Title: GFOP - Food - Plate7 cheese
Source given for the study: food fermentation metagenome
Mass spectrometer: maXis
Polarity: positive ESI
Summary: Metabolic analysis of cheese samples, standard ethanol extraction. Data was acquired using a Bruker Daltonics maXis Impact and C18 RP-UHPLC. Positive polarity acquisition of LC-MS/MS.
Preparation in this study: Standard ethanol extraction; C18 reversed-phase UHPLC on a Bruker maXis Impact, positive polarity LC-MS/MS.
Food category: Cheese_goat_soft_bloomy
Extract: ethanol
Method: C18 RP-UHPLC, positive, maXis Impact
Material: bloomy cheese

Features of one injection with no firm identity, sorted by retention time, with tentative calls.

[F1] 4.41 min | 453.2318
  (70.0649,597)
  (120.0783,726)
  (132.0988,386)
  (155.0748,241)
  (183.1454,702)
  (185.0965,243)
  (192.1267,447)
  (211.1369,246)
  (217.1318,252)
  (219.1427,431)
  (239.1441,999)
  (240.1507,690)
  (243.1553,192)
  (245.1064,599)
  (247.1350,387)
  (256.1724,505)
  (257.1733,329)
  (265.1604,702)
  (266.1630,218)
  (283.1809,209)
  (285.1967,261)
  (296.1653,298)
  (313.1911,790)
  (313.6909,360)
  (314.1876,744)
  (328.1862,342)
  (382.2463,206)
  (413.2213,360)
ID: By mass alone: 70.0649 C4H8N+. Often a marker: 70.0649 (proline immonium); isomers are possible.

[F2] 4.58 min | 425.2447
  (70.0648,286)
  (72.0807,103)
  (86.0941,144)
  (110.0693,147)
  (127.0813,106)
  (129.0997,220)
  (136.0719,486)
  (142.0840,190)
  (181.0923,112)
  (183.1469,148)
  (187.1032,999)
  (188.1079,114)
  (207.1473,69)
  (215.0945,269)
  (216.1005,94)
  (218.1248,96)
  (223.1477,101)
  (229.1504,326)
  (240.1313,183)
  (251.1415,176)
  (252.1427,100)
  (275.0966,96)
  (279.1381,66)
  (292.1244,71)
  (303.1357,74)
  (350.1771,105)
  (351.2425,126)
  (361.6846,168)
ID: By mass alone: 72.0807 C4H10N+, 70.0648 C4H8N+. Often a marker: 70.0648 (proline immonium); isomers are possible.

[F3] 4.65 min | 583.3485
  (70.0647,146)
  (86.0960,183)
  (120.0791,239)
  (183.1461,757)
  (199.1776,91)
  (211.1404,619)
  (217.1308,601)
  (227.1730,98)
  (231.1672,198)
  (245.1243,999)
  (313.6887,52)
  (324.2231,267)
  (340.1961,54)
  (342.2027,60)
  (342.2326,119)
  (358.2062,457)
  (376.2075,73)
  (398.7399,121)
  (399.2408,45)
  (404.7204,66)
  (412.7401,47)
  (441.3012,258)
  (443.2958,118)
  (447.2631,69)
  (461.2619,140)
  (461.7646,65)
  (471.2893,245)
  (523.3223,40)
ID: By mass alone: 86.0960 C5H12N+, 70.0647 C4H8N+. Often a marker: 86.0960 (leucine or isoleucine immonium); isomers are possible.
